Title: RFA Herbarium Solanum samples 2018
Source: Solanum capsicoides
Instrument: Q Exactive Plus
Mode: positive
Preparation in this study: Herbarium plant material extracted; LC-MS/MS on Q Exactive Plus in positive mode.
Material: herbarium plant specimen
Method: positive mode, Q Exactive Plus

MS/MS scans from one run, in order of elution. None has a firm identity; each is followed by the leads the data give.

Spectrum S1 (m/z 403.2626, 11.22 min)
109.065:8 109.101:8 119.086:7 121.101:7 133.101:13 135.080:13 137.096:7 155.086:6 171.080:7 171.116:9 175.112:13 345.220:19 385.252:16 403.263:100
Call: Best ion formula, uncertain: C28H35O2+.
Annotated peaks: 109.065 C7H9O+ | 109.101 C8H13+ | 119.086 C9H11+ | 133.101 C10H13+ | 135.080 C9H11O+ | 137.096 C9H13O+ | 155.086 C12H11+ | 171.080 C12H11O+ | 171.116 C13H15+ | 175.112 C12H15O+ | 385.252 C28H33O+ (H2O lost) | 403.263 C28H35O2+ (precursor)

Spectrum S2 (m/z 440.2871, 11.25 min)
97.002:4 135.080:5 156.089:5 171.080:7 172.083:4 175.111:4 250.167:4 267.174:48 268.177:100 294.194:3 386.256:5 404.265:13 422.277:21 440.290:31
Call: Neutral losses: H2O to 422.277.

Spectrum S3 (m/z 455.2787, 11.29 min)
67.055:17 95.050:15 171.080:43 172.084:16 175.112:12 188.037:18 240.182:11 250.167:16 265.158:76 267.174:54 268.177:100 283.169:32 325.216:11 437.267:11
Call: Ion C28H39O5+, likely [M+H]+ of C28H38O5; structure open.
Annotated peaks: 67.055 C5H7+ | 95.050 C6H7O+ | 171.080 C12H11O+ | 175.112 C12H15O+ | 265.158 C19H21O+ | 267.174 C19H23O+ | 283.169 C19H23O2+ | 325.216 C22H29O2+ | 437.267 C28H37O4+ (H2O lost)

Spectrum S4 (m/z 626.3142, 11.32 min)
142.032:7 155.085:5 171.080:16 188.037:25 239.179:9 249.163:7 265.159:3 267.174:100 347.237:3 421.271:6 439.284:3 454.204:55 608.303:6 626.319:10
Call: Formula candidates: C35H48NO7S+ 0.18.

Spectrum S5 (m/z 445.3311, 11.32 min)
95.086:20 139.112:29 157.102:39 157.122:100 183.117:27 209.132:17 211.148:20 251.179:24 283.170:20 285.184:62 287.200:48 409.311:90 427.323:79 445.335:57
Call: Neutral losses: 2 H2O to 409.311. Small ions: 157.122 C9H17O2+, 139.112 C9H15O+, 95.086 C7H11+.

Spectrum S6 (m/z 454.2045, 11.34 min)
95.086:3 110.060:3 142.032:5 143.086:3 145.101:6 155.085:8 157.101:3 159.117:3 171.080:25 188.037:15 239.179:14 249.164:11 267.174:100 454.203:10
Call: Formula candidates: C26H32NO4S+ 0.81. If right, neutral C26H31NO4S, [M+H]+. If C26H32NO4S+: assigned ions: 267.174 C19H23O+, 249.164 C19H21+, 239.179 C18H23+, 188.037 C7H10NO3S+, 171.080 C12H11O+, 155.085 C12H11+, 145.101 C11H13+, 142.032 C6H8NOS+.

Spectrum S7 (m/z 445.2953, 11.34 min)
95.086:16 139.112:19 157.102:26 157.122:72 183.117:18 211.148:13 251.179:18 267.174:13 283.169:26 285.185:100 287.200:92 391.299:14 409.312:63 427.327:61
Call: Formula candidates: C27H41O5+ 0.36. Small ions: 157.122 C9H17O2+, 139.112 C9H15O+, 95.086 C7H11+.

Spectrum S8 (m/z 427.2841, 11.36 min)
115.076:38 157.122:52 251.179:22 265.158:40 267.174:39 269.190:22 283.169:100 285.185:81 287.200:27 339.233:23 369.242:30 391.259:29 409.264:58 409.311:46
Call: Small ions: 157.122 C9H17O2+, 115.076 C6H11O2+.

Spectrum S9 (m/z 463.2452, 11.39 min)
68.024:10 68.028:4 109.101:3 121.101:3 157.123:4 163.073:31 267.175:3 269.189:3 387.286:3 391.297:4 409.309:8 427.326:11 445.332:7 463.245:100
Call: Small ions: 157.123 C9H17O2+, 109.101 C8H13+, 68.024 C2H2N3+.

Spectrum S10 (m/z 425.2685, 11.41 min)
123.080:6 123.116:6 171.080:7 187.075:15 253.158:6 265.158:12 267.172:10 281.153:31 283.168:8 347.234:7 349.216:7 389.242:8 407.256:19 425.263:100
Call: Small ions: 123.116 C9H15+, 123.080 C8H11O+.

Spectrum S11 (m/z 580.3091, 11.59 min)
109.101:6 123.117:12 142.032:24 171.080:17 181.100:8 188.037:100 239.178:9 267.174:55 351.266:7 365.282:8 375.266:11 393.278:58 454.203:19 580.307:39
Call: Small ions: 171.080 C12H11O+, 123.117 C9H15+, 109.101 C8H13+.

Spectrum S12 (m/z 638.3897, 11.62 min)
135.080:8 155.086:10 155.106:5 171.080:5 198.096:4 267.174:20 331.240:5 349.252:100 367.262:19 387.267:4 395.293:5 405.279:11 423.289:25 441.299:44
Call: Ion C34H56NO10+, likely [M+NH4]+ of C34H52O10; structure open.
Annotated peaks: 135.080 C9H11O+ | 155.086 C12H11+ | 155.106 C9H15O2+ | 171.080 C12H11O+ | 267.174 C19H23O+ | 349.252 C25H33O+ | 367.262 C25H35O2+ | 441.299 C28H41O4+

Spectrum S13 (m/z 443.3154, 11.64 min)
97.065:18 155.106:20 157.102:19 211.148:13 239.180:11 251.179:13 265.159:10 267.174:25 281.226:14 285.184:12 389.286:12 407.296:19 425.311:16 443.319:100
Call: Small ions: 157.102 C12H13+, 155.106 C9H15O2+, 97.065 C6H9O+.

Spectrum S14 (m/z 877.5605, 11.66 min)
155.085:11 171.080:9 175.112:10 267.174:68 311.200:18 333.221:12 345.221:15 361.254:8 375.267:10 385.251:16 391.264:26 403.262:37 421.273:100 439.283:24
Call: Best ion formula, uncertain: C56H77O8+.
Annotated peaks: 155.085 C12H11+ | 171.080 C12H11O+ | 175.112 C12H15O+ | 267.174 C19H23O+ | 311.200 C21H27O2+ | 333.221 C24H29O+ | 345.221 C25H29O+ | 375.267 C27H35O+ | 391.264 C27H35O2+ | 403.262 C28H35O2+ | 421.273 C28H37O3+ | 439.283 C28H39O4+

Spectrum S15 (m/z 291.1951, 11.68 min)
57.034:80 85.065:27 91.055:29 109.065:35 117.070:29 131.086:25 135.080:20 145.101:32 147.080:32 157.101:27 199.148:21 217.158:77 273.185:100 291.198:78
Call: Neutral losses: H2O to 273.185. Small ions: 157.101 C12H13+, 145.101 C11H13+, 135.080 C9H11O+, 131.086 C10H11+, 117.070 C9H9+, 109.065 C7H9O+, 91.055 C7H7+, 85.065 C5H9O+.

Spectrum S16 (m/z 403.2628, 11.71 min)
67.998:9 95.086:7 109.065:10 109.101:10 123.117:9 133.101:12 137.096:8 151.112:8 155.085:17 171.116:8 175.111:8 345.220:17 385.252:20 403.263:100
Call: Best ion formula, uncertain: C28H35O2+.
Annotated peaks: 95.086 C7H11+ | 109.065 C7H9O+ | 109.101 C8H13+ | 123.117 C9H15+ | 133.101 C10H13+ | 137.096 C9H13O+ | 151.112 C10H15O+ | 155.085 C12H11+ | 171.116 C13H15+ | 175.111 C12H15O+ | 385.252 C28H33O+ (H2O lost) | 403.263 C28H35O2+ (precursor)

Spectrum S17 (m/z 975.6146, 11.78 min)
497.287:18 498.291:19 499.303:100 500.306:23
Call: Best ion formula, uncertain: C53H87N2O14+.
Annotated peaks: 498.291 C22H44NO11+ | 499.303 C25H43N2O8+

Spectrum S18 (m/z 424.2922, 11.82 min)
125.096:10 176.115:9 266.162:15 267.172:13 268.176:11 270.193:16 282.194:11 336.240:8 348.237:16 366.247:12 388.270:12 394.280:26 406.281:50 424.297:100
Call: Neutral losses: H2O to 406.281, 2 H2O to 388.270. Small ions: 125.096 C8H13O+.

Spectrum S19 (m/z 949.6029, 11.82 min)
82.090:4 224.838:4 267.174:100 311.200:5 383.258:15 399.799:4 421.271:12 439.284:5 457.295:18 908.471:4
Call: Best ion formula, uncertain: C56H85O12+.
Annotated peaks: 267.174 C19H23O+ | 311.200 C21H27O2+ | 383.258 C25H35O3+ | 439.284 C28H39O4+ | 457.295 C28H41O5+

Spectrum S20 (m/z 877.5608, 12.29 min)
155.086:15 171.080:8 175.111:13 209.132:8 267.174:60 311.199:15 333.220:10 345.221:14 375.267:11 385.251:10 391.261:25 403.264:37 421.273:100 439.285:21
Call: Best ion formula, uncertain: C56H77O8+.
Annotated peaks: 155.086 C12H11+ | 171.080 C12H11O+ | 175.111 C12H15O+ | 209.132 C16H17+ | 267.174 C19H23O+ | 333.220 C24H29O+ | 345.221 C25H29O+ | 375.267 C27H35O+ | 385.251 C28H33O+ | 403.264 C28H35O2+ | 421.273 C28H37O3+ | 439.285 C28H39O4+

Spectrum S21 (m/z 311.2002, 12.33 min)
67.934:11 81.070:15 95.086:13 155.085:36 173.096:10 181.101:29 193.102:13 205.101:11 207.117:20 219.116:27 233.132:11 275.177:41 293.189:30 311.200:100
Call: Ion formula C21H27O2+; adduct and structure open.
Annotated peaks: 81.070 C6H9+ | 95.086 C7H11+ | 155.085 C12H11+ | 173.096 C12H13O+ | 181.101 C14H13+ | 193.102 C15H13+ | 207.117 C16H15+ | 233.132 C18H17+ (C3H10O2 lost) | 293.189 C21H25O+ (H2O lost) | 311.200 C21H27O2+ (precursor)

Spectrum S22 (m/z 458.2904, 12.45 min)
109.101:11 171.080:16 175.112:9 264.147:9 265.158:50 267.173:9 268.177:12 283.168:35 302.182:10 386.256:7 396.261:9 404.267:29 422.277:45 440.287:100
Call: Small ions: 109.101 C8H13+.

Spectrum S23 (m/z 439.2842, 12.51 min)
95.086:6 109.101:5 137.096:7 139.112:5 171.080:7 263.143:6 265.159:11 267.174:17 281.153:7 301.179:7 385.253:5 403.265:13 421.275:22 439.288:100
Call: Neutral losses: H2O to 421.275, 3 H2O to 385.253. Small ions: 139.112 C9H15O+, 137.096 C9H13O+, 109.101 C8H13+, 95.086 C7H11+.

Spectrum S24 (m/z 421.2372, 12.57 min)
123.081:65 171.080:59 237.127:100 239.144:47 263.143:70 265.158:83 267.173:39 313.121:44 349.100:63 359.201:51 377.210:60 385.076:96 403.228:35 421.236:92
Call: Best ion formula, uncertain: C27H33O4+.
Annotated peaks: 123.081 C8H11O+ | 171.080 C12H11O+ | 237.127 C17H17O+ | 239.144 C17H19O+ | 263.143 C19H19O+ | 265.158 C19H21O+ | 359.201 C25H27O2+ (C2H6O2 lost) | 377.210 C25H29O3+ (C2H4O lost) | 403.228 C27H31O3+ (H2O lost) | 421.236 C27H33O4+ (precursor)

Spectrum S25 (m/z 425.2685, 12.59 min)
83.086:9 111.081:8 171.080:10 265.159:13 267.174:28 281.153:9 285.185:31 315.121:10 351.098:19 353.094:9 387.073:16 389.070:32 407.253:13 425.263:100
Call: Small ions: 111.081 C7H11O+, 83.086 C6H11+.

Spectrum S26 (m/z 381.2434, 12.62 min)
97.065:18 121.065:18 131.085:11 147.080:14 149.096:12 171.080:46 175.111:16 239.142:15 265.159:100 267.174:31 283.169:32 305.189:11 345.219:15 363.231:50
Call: Best ion formula, uncertain: C25H33O3+.
Annotated peaks: 97.065 C6H9O+ | 121.065 C8H9O+ | 131.085 C10H11+ | 147.080 C10H11O+ | 149.096 C10H13O+ | 171.080 C12H11O+ | 175.111 C12H15O+ | 265.159 C19H21O+ | 267.174 C19H23O+ | 283.169 C19H23O2+ (C6H10O lost) | 305.189 C22H25O+ (C3H8O2 lost)

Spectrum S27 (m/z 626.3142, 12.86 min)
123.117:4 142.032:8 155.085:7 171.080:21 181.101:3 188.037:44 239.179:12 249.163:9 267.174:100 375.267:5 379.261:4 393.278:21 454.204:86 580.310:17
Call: Neutral losses: CH2O2 to 580.310. Small ions: 171.080 C12H11O+, 155.085 C12H11+.

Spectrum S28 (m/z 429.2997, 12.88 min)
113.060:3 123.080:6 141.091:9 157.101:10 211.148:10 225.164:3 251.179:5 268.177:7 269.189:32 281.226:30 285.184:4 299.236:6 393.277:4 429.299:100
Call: Ion C27H41O4+, likely [M+H]+ of C27H40O4; structure open.
Annotated peaks: 113.060 C6H9O2+ | 123.080 C8H11O+ | 141.091 C8H13O2+ | 157.101 C12H13+ | 211.148 C16H19+ | 225.164 C17H21+ | 251.179 C19H23+ | 269.189 C19H25O+ | 281.226 C21H29+ | 285.184 C19H25O2+ | 299.236 C21H31O+ | 429.299 C27H41O4+ (precursor)
Ranked candidates for C27H40O4 [M+H]+: Neoruscogenin, C=C1CCC2(OC1)OC1CC3C4CC=C5CC(O)CC(O)C5(C)C4CCC3(C)C1C2C (28%) | CC1C=CC2(OC1)OC1CC3C4CCC5CC(O)CCC5(C)C4CC(=O)C3(C)C1C2C (9%) | CC1COC2(OC3CC4C5CC(O)C6CC=CCC6(C)C5CCC4(C)C3C2C)C(=O)C1 (9%) | none of these (54%)

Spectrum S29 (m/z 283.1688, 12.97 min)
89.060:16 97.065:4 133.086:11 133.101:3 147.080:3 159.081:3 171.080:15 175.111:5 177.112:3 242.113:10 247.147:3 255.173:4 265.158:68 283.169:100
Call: [M+H]+ of C19H22O2; a weak lead is Androsta-1, 4, 6-triene-3, 17-dione, CC12C=CC(=O)C=C1C=CC1C2CCC2(C)C(=O)CCC12 or something close to it.
Annotated peaks: 97.065 C6H9O+ | 133.101 C10H13+ | 147.080 C10H11O+ | 159.081 C11H11O+ | 171.080 C12H11O+ | 175.111 C12H15O+ | 265.158 C19H21O+ (H2O lost) | 283.169 C19H23O2+ (precursor)
Ranked candidates for C19H22O2 [M+H]+: Androsta-1, 4, 6-triene-3, 17-dione, CC12C=CC(=O)C=C1C=CC1C2CCC2(C)C(=O)CCC12 (9%) | 3-Hydroxy-1-methylestra-1,3,5(10),6-tetraen-17-one, Cc1cc(O)cc2c1C1CCC3(C)C(=O)CCC3C1C=C2 (4%) | none of these (87%)
